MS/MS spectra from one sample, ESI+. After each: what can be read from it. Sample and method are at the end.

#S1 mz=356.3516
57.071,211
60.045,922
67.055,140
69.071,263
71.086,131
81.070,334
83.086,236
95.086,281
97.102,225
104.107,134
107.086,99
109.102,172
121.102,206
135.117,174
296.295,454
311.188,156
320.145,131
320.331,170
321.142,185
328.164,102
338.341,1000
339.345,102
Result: C22H46NO2+; most likely C22H45NO2 as [M+H]+. No structure assigned. RT 27.3 min.
Annotated peaks: 320.331: C22H42N+ (loss of 2 H2O); 296.295: C19H38NO+ (loss of C3H8O); 135.117: C10H15+; 121.102: C9H13+; 109.102: C8H13+; 107.086: C8H11+; 104.107: C5H14NO+; 97.102: C7H13+; 95.086: C7H11+; 83.086: C6H11+; 81.070: C6H9+; 71.086: C5H11+; 69.071: C5H9+; 67.055: C5H7+; 60.045: C2H6NO+; 57.071: C4H9+

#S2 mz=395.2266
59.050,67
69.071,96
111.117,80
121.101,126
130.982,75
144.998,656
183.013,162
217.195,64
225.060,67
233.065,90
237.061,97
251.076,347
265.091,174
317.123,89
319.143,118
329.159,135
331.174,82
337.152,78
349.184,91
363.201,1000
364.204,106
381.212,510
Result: Precursor loses CH4O to 363.201. Fragments with one fitting formula: 121.101 C9H13+, 111.117 C8H15+, 69.071 C5H9+. RT 27.2 min.

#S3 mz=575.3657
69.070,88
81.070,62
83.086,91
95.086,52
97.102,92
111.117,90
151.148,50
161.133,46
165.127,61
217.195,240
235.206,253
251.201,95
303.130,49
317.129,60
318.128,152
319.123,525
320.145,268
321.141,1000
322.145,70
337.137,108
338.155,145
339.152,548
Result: Fragments with one fitting formula: 111.117 C8H15+, 97.102 C7H13+, 95.086 C7H11+, 83.086 C6H11+, 81.070 C6H9+, 69.070 C5H9+. RT 27.3 min.

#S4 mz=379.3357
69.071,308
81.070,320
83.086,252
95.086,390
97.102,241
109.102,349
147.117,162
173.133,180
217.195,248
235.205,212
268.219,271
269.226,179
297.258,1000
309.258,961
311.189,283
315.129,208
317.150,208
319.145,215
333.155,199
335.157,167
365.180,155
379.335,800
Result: Tentative composition C28H43+. RT 27.3 min.
Annotated peaks: 379.335: precursor; 309.258: C23H33+ (loss of C5H10); 297.258: C22H33+ (loss of C6H10); 269.226: C20H29+; 268.219: C20H28+•; 173.133: C13H17+; 147.117: C11H15+; 109.102: C8H13+; 97.102: C7H13+; 95.086: C7H11+; 83.086: C6H11+; 81.070: C6H9+; 69.071: C5H9+

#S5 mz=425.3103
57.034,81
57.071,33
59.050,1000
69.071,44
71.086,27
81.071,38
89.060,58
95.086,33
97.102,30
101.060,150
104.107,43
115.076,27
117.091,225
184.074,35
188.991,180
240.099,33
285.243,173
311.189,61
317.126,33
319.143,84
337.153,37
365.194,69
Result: [M+H]+ of C21H44O8; probably PPG (7), CC(O)COC(C)COC(C)COC(C)COC(C)COC(C)COC(C)CO or a near isomer. Class: Organooxygen compounds. RT 27.2 min.
Annotated peaks: 117.091: C6H13O2+; 101.060: C5H9O2+; 89.060: C4H9O2+; 69.071: C5H9+; 59.050: C3H7O+; 57.034: C3H5O+
Candidates for C21H44O8 [M+H]+, with the chance of each: PPG (7), CC(O)COC(C)COC(C)COC(C)COC(C)COC(C)COC(C)CO (0.26); CC(O)COCC(C)OCC(C)OCC(C)OCC(C)OCC(C)OCC(C)O (0.06); other (0.68)

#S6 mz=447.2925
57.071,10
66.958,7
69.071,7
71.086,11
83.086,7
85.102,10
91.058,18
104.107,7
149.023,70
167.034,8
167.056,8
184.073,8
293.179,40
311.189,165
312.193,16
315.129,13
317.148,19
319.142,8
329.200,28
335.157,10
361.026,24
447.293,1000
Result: Ion formula C21H44NaO8+; adduct and structure open. Another ion of the same compound would help confirm this. RT 27.2 min.

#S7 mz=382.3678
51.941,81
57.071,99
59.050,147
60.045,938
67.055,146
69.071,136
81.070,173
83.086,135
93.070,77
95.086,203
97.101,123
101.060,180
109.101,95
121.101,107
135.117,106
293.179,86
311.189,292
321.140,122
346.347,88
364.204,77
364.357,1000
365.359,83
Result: C24H48NO2+; most likely C24H47NO2 as [M+H]+. No structure assigned. RT 27.3 min.
Annotated peaks: 364.357: C24H46NO+ (loss of H2O); 346.347: C24H44N+ (loss of 2 H2O); 135.117: C10H15+; 121.101: C9H13+; 109.101: C8H13+; 101.060: C5H9O2+; 97.101: C7H13+; 95.086: C7H11+; 93.070: C7H9+; 83.086: C6H11+; 81.070: C6H9+; 69.071: C5H9+; 67.055: C5H7+; 60.045: C2H6NO+; 59.050: C3H7O+; 57.071: C4H9+

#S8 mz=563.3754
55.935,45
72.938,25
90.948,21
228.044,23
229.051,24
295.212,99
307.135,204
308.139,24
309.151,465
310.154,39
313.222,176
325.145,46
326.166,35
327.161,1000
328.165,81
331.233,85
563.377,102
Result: Tentative composition C27H56NaO10+. Another ion of the same compound would help confirm this. RT 27.2 min.

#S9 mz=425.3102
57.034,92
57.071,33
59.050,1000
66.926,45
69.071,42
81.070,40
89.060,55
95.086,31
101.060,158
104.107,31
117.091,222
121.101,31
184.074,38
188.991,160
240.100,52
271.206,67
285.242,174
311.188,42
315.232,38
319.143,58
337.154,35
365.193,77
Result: [M+H]+ of C21H44O8; probably PPG (7), CC(O)COC(C)COC(C)COC(C)COC(C)COC(C)COC(C)CO or a near isomer. Class: Organooxygen compounds. RT 27.3 min.
Annotated peaks: 117.091: C6H13O2+; 101.060: C5H9O2+; 89.060: C4H9O2+; 81.070: C6H9+; 69.071: C5H9+; 59.050: C3H7O+; 57.034: C3H5O+
Candidates for C21H44O8 [M+H]+, with the chance of each: PPG (7), CC(O)COC(C)COC(C)COC(C)COC(C)COC(C)COC(C)CO (0.26); CC(O)COCC(C)OCC(C)OCC(C)OCC(C)OCC(C)OCC(C)O (0.06); other (0.68)

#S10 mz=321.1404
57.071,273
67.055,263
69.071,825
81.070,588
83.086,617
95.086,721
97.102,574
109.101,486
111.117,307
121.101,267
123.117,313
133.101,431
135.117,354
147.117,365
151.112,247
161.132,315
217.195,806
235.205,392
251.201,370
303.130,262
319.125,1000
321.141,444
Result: Precursor loses H2O to 303.130. Fragments with one fitting formula: 151.112 C10H15O+, 135.117 C10H15+, 133.101 C10H13+, 123.117 C9H15+, 121.101 C9H13+, 111.117 C8H15+, 109.101 C8H13+, 97.102 C7H13+, 95.086 C7H11+, 83.086 C6H11+, 81.070 C6H9+, 69.071 C5H9+, 67.055 C5H7+. RT 27.3 min.

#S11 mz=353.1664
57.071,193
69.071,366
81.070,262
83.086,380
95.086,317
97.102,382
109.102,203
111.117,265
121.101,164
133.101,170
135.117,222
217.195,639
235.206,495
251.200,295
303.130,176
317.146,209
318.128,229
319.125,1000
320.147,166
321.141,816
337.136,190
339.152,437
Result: Precursor loses CH4O to 321.141, 2 H2O to 317.146. Fragments with one fitting formula: 135.117 C10H15+, 133.101 C10H13+, 121.101 C9H13+, 111.117 C8H15+, 109.102 C8H13+, 97.102 C7H13+, 95.086 C7H11+, 83.086 C6H11+, 81.070 C6H9+, 69.071 C5H9+, 57.071 C4H9+. RT 27.3 min.

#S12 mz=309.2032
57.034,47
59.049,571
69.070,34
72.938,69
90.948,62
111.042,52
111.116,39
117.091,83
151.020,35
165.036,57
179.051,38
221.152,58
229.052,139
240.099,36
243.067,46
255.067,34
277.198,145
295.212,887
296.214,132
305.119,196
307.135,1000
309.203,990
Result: Tentative composition C16H30NaO4+. The call may need more than this one scan. Much of the strong signal is not assigned to this ion. RT 27.2 min.

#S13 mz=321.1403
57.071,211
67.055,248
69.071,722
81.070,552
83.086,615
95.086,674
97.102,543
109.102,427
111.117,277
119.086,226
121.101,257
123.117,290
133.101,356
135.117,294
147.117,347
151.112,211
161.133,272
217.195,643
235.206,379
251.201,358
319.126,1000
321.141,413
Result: Ranked ion formulas (unconfirmed): C20H18FN2O+ 0.53; C22H22Cl+ 0.11. The first would be C20H17FN2O as [M+H]+. Under C20H18FN2O+: assigned ions: 133.101 C10H13+, 121.101 C9H13+, 119.086 C9H11+, 109.102 C8H13+, 95.086 C7H11+, 83.086 C6H11+, 81.070 C6H9+, 69.071 C5H9+, 67.055 C5H7+, 57.071 C4H9+. RT 27.2 min.

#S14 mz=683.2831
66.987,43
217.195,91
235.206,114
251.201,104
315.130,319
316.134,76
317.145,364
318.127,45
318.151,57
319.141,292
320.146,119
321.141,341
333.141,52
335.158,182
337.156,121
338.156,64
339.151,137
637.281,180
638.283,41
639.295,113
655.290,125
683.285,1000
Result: Ranked ion formulas (unconfirmed): C23H47N4O19+ 0.09. Precursor loses CO to 655.290, CO2 to 639.295, CH2O2 to 637.281. RT 27.2 min.

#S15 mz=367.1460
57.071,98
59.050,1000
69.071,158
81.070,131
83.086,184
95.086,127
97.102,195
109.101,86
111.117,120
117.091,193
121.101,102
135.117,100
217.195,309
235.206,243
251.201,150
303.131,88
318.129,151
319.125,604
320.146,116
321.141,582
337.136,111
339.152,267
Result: Precursor loses CO to 339.152, CH2O to 337.136, CH2O2 to 321.141. Fragments with one fitting formula: 135.117 C10H15+, 121.101 C9H13+, 117.091 C6H13O2+, 111.117 C8H15+, 109.101 C8H13+, 97.102 C7H13+, 95.086 C7H11+, 83.086 C6H11+, 81.070 C6H9+, 69.071 C5H9+. RT 27.3 min.

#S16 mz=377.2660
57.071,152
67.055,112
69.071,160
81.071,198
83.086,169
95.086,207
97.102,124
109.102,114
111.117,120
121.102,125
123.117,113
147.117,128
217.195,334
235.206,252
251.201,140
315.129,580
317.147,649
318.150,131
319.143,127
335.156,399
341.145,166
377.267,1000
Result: Tentative composition C21H38NaO4+. The call may need more than this one scan. RT 27.3 min.
Annotated peaks: 377.267: precursor; 251.201: C16H27O2+; 235.206: C16H27O+; 217.195: C16H25+; 147.117: C11H15+; 123.117: C9H15+; 121.102: C9H13+; 111.117: C8H15+; 109.102: C8H13+; 97.102: C7H13+; 95.086: C7H11+; 83.086: C6H11+; 81.071: C6H9+; 69.071: C5H9+; 67.055: C5H7+; 57.071: C4H9+

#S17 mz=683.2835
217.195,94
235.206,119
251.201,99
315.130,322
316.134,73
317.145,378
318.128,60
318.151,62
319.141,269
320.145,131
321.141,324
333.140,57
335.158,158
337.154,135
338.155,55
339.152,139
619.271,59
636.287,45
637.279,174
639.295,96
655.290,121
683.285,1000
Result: Precursor loses CO to 655.290, CO2 to 639.295, CH2O2 to 637.279, CH2O2 + H2O to 619.271. RT 27.3 min.

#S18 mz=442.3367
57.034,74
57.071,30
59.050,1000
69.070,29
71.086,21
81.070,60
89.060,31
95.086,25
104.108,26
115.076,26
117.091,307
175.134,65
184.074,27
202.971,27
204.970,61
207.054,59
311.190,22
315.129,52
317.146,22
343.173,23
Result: [M+NH4]+ of C21H44O8; probably PPG (7), CC(O)COC(C)COC(C)COC(C)COC(C)COC(C)COC(C)CO or a near isomer. Class: Organooxygen compounds. RT 27.3 min.
Annotated peaks: 175.134: C9H19O3+; 117.091: C6H13O2+; 81.070: C6H9+; 59.050: C3H7O+; 57.034: C3H5O+
Candidates for C21H44O8 [M+NH4]+, with the chance of each: PPG (7), CC(O)COC(C)COC(C)COC(C)COC(C)COC(C)COC(C)CO (0.33); CC(O)COCC(C)OCC(C)OCC(C)OCC(C)OCC(C)OCC(C)O (0.06); other (0.61)

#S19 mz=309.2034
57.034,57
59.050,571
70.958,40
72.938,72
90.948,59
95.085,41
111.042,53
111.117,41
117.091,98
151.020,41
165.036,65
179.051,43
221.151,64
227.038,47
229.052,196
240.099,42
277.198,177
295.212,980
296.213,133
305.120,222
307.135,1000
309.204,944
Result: Tentative composition C16H30NaO4+. The call may need more than this one scan. Much of the strong signal is not assigned to this ion. RT 27.3 min.

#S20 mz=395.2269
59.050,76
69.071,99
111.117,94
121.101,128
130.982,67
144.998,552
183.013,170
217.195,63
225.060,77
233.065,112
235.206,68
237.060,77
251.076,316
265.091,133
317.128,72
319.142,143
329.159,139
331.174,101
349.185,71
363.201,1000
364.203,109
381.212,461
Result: Precursor loses CH4O to 363.201. Fragments with one fitting formula: 121.101 C9H13+, 111.117 C8H15+, 69.071 C5H9+. RT 27.3 min.

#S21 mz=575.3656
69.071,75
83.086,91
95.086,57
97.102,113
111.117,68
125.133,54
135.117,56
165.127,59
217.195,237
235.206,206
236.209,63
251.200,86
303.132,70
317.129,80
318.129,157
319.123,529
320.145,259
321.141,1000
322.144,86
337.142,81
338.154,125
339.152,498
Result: Fragments with one fitting formula: 135.117 C10H15+, 125.133 C9H17+, 111.117 C8H15+, 97.102 C7H13+, 95.086 C7H11+, 83.086 C6H11+, 69.071 C5H9+. RT 27.2 min.

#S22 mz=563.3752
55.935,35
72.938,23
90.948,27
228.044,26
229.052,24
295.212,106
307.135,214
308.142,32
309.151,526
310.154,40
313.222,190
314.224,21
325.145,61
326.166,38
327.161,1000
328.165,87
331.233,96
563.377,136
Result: Ion formula C27H56NaO10+; adduct and structure open. Another ion of the same compound would help confirm this. RT 27.3 min.

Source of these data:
Species: Bathymodiolus azoricus
Mass spectrometer: Q Exactive
Preparation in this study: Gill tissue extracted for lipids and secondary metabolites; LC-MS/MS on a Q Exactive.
Material: gill tissue
Project: Bathymodiolus comp
Tags: metabolomics
